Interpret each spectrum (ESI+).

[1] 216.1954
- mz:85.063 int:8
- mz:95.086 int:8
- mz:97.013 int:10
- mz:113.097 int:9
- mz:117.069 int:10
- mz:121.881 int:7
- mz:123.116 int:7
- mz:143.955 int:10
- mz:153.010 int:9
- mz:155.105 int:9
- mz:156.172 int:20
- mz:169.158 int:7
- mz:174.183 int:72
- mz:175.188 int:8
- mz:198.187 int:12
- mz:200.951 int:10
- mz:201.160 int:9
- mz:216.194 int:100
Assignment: Composition C12H26NO2+; not identified further. A better scan would help confirm this. Much of the strong signal is not assigned to this ion. Observed at 4.4 min.

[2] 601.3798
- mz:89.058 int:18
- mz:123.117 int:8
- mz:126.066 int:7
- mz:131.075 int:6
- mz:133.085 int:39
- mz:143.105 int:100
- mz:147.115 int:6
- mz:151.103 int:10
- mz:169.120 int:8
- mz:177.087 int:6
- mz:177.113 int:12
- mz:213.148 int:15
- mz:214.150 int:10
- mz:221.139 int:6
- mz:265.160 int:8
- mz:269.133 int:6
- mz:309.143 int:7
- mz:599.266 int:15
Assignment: Best ion formula, uncertain: C28H57O13+. A better scan would help confirm this. Much of the strong signal is not assigned to this ion. Observed at 4.4 min.

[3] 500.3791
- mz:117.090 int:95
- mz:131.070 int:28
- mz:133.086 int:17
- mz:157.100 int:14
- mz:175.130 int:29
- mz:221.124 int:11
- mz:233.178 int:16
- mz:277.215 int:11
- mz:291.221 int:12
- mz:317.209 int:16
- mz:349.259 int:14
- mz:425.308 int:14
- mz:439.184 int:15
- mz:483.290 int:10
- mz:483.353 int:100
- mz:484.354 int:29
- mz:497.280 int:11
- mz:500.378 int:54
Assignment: [M+NH4]+ of C24H50O9; a weak lead is PPG (8), CC(O)COC(C)COC(C)COC(C)COC(C)COC(C)COC(C)COC(C)CO or something close to it. Class: Organooxygen compounds. Observed at 4.4 min.
Ranked candidates for C24H50O9 [M+NH4]+: 0.43 PPG (8), CC(O)COC(C)COC(C)COC(C)COC(C)COC(C)COC(C)COC(C)CO | 0.57 not listed
Peak formulas, by exact mass: 500.378: C24H54NO9+ precursor | 483.353: C24H51O9+ loss of NH3 | 425.308: C21H45O8+ loss of C3H9NO | 157.100: C12H13+ | 131.070: C6H11O3+ | 117.090: C6H13O2+

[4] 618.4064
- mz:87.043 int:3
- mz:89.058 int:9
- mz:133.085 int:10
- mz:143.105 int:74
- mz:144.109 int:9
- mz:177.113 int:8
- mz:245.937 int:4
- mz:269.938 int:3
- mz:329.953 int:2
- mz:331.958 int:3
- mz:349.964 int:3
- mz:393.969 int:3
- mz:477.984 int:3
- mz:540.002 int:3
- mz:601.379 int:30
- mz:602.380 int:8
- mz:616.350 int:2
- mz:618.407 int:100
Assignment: Precursor loses NH3 to 601.379. Fragments with one fitting formula: 89.058 C4H9O2+. Observed at 4.4 min.

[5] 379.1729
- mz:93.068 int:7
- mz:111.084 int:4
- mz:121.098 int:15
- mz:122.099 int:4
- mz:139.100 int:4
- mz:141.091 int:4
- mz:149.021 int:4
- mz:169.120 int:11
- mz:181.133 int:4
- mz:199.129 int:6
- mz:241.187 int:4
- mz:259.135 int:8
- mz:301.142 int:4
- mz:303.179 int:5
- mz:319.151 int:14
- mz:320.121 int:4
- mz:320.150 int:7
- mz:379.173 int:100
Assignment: Precursor loses C2H4O2 to 319.151. Fragments with one fitting formula: 141.091 C8H13O2+. Observed at 4.5 min.

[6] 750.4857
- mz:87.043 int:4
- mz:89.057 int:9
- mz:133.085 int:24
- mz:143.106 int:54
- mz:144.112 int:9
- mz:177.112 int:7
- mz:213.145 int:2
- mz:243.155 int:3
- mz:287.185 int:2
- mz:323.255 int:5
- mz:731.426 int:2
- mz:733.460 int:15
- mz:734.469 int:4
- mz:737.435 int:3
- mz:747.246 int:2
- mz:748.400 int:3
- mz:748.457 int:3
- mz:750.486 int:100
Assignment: Fragments with one fitting formula: 143.106 C8H15O2+, 87.043 C4H7O2+. Tentative formulas, best first: C40H68N3O10+ 0.12. Observed at 4.4 min.

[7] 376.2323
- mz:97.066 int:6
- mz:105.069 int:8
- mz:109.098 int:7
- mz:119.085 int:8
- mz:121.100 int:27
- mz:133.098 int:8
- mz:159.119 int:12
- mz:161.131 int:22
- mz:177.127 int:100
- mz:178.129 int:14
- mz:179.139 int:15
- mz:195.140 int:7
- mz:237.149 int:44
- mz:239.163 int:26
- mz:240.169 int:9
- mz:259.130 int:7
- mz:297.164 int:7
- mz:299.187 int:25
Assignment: Best ion formula, uncertain: C18H34NO7+. Observed at 4.5 min.
Peak formulas, by exact mass: 259.130: C16H19O3+ loss of C2H15NO4 | 239.163: C14H23O3+ loss of C4H11NO4 | 177.127: C12H17O+ loss of C6H17NO6 | 161.131: C12H17+ | 121.100: C9H13+ | 119.085: C9H11+ | 105.069: C8H9+

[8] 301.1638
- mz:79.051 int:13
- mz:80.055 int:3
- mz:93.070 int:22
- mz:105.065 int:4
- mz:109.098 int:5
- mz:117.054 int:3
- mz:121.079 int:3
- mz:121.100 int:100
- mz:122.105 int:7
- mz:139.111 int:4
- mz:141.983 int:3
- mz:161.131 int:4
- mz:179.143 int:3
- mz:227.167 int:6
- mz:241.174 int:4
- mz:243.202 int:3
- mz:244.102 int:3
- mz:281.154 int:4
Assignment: Composition C15H25O6+; not identified further. A better scan would help confirm this. Observed at 4.6 min.
Peak formulas, by exact mass: 161.131: C12H17+ loss of C3H8O6 | 121.100: C9H13+ loss of C6H12O6 | 93.070: C7H9+

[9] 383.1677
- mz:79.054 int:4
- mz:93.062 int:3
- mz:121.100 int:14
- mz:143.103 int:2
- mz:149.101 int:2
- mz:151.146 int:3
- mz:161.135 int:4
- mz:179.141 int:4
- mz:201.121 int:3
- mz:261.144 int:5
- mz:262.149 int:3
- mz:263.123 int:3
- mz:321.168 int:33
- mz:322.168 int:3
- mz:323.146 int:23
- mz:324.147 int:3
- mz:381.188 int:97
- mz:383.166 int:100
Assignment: C17H28NaO8+; most likely C17H28O8 as [M+Na]+. No structure assigned. Observed at 4.6 min.

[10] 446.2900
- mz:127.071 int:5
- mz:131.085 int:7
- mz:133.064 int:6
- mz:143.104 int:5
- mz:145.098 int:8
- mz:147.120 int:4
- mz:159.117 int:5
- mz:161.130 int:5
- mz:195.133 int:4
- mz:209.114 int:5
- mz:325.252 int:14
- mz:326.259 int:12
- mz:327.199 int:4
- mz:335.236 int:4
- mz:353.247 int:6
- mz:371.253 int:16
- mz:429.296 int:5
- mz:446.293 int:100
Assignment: Fragments with one fitting formula: 131.085 C10H11+. Observed at 4.5 min.

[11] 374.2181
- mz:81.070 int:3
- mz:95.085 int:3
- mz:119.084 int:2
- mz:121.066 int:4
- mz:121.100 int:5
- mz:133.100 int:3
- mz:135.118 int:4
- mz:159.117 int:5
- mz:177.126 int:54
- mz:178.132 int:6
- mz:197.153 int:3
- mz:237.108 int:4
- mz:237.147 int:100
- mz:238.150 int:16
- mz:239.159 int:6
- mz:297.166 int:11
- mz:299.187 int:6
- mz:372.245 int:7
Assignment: Best ion formula, uncertain: C18H32NO7+. A better scan would help confirm this. Observed at 4.6 min.
Peak formulas, by exact mass: 237.147: C14H21O3+ loss of C4H11NO4 | 177.126: C12H17O+ loss of C6H15NO6 | 121.100: C9H13+

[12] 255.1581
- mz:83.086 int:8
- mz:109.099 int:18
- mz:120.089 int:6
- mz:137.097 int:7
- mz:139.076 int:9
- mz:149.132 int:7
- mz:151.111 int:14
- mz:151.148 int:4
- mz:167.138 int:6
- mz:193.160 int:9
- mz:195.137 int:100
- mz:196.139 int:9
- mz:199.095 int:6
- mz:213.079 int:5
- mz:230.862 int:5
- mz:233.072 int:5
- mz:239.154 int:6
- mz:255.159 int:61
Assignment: Precursor loses C6H10O4 to 109.099. Tentative formulas, best first: C14H23O4+ 0.68. Top candidate: [M+H]+ of C14H22O4. Under C14H23O4+: fragments: 199.095 C10H15O4+, 195.137 C12H19O2+, 151.148 C11H19+, 151.111 C10H15O+, 149.132 C11H17+, 139.076 C8H11O2+, 109.099 C8H13+, 83.086 C6H11+. Observed at 4.5 min.

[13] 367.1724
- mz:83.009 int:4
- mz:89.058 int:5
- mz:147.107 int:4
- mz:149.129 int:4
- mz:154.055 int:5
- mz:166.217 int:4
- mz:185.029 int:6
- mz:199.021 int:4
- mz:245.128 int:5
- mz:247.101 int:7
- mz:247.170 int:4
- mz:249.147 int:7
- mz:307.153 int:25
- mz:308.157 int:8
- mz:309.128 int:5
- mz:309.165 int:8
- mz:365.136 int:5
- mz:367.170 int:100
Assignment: Best ion formula, uncertain: C17H28NaO7+. Observed at 4.4 min.

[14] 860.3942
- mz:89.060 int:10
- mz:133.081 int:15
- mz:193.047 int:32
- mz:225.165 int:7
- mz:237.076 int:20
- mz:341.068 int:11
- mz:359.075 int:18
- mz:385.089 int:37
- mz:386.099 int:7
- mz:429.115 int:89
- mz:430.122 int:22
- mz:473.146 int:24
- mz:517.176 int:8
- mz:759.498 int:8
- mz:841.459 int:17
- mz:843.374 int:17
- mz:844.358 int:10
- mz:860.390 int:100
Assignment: Unassigned. Observed at 4.5 min.

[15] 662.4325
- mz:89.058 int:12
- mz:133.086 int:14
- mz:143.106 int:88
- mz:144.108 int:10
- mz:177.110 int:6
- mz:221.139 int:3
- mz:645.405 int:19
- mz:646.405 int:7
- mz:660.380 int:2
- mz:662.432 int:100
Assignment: Likely CCCCCC(=O)OCCOCCOCCOCCOCCOCCOCCOCCOCCOCCOCCOCCO (C30H60O14, [M+NH4]+). Class: Fatty Acyls. Observed at 4.4 min.
Ranked candidates for C30H60O14 [M+NH4]+: 0.70 CCCCCC(=O)OCCOCCOCCOCCOCCOCCOCCOCCOCCOCCOCCOCCO | 0.30 not listed
Peak formulas, by exact mass: 662.432: C30H64NO14+ precursor | 645.405: C30H61O14+ loss of NH3 | 143.106: C8H15O2+

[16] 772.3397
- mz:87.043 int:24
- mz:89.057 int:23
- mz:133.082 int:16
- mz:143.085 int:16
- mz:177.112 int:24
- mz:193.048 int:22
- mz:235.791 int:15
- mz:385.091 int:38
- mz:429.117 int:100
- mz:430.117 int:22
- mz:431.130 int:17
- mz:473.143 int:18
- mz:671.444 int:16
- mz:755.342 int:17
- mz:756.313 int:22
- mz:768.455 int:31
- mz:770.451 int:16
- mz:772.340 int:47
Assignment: Fragments with one fitting formula: 143.085 C11H11+, 87.043 C4H7O2+. Observed at 4.4 min.

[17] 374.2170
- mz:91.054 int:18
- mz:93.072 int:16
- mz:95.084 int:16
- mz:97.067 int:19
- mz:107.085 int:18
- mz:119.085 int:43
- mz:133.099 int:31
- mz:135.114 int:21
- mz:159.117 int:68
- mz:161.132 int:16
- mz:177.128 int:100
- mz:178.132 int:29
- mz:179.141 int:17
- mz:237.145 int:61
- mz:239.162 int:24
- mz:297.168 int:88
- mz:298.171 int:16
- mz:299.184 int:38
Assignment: Best ion formula, uncertain: C18H32NO7+. A better scan would help confirm this. Observed at 4.5 min.

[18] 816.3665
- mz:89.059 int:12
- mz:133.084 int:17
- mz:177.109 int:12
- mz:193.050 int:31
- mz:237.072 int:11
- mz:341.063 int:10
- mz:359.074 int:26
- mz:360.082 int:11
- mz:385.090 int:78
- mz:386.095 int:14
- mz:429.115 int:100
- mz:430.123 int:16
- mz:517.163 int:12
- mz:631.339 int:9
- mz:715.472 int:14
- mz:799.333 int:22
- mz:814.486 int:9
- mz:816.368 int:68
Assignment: Precursor loses NH3 to 799.333. Fragments with one fitting formula: 89.059 C4H9O2+. Observed at 4.4 min.

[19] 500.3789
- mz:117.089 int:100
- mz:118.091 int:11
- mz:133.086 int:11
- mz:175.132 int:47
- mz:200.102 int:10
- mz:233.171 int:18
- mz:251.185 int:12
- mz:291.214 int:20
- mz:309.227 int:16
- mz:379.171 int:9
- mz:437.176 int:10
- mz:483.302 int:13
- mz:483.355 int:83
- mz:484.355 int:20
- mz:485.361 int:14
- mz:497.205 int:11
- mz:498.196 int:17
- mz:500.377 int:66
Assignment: Best ion formula, uncertain: C24H54NO9+. A better scan would help confirm this. Observed at 4.4 min.

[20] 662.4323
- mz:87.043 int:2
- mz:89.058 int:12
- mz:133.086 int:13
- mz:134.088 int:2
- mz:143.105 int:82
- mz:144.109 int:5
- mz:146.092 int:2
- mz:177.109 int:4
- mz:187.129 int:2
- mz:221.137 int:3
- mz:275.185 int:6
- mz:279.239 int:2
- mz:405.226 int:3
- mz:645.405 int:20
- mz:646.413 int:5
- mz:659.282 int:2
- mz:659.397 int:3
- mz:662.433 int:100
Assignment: [M+NH4]+ of C30H60O14; best candidate, uncertain: CCCCCC(=O)OCCOCCOCCOCCOCCOCCOCCOCCOCCOCCOCCOCCO. Class: Fatty Acyls. Observed at 4.4 min.
Ranked candidates for C30H60O14 [M+NH4]+: 0.68 CCCCCC(=O)OCCOCCOCCOCCOCCOCCOCCOCCOCCOCCOCCOCCO | 0.32 not listed
Peak formulas, by exact mass: 662.433: C30H64NO14+ precursor | 645.405: C30H61O14+ loss of NH3 | 275.185: C14H27O5+ | 221.137: C10H21O5+ | 143.105: C8H15O2+

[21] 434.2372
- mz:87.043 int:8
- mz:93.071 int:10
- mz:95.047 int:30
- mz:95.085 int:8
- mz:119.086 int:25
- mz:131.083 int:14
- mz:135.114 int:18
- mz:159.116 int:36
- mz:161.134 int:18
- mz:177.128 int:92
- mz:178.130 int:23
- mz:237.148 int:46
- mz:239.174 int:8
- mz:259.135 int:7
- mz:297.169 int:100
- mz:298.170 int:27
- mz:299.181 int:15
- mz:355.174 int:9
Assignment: Best ion formula, uncertain: C20H36NO9+. A better scan would help confirm this. Observed at 4.5 min.

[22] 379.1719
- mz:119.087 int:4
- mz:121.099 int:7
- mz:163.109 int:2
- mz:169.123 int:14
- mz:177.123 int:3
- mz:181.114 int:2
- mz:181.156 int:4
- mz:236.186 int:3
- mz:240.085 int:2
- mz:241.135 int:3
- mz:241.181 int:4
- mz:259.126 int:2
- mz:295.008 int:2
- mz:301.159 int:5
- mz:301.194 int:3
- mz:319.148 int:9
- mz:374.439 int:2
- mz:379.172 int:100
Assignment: Best ion formula, uncertain: C18H28NaO7+. A better scan would help confirm this. Observed at 4.5 min.

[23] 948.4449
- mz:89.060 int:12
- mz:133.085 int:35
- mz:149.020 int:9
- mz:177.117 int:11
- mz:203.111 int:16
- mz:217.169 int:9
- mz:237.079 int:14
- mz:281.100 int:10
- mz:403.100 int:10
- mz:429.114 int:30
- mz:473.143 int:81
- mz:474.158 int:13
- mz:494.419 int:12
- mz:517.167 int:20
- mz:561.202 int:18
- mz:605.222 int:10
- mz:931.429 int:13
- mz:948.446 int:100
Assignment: Fragments with one fitting formula: 89.060 C4H9O2+. Observed at 4.4 min.

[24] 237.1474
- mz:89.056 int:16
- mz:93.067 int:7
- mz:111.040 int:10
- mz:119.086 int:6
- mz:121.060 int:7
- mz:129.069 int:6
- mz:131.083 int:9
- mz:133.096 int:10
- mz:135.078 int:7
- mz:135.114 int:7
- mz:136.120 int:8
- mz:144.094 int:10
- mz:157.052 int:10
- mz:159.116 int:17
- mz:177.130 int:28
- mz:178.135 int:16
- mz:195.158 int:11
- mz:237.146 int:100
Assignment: Composition C14H21O3+; not identified further. A better scan would help confirm this. Observed at 4.6 min.

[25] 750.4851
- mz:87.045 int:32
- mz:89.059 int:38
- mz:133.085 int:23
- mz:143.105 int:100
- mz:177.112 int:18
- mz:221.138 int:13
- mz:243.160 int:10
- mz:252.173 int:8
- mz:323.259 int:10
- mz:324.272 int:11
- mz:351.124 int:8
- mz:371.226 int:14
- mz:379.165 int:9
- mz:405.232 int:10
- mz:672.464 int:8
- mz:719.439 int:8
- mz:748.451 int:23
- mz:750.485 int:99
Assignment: C34H72NO16+; most likely C34H68O16 as [M+NH4]+. No structure assigned. A better scan would help confirm this. Observed at 4.4 min.
Ranked candidates for C34H68O16 [M+NH4]+: 0.16 CCCCCC(=O)OCCOCCOCCOCCOCCOCCOCCOCCOCCOCCOCCOCCOCCOCCO (in silico) | 0.84 not listed
Peak formulas, by exact mass: 750.485: C34H72NO16+ precursor | 719.439: C33H67O16+ loss of CH5N | 371.226: C16H35O9+ | 351.124: C14H23O10+ | 252.173: C18H22N+ | 243.160: C16H21NO+• | 221.138: C10H21O5+ | 143.105: C8H15O2+ | 89.059: C4H9O2+ | 87.045: C4H7O2+

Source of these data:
Organism: Homo sapiens
Acquired on: maXis
Study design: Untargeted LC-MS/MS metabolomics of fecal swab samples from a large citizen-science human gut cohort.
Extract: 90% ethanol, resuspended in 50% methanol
Clinical group: unhealthy (not otherwise specified)
Material: feces
Title: AmericanGut3K dataset
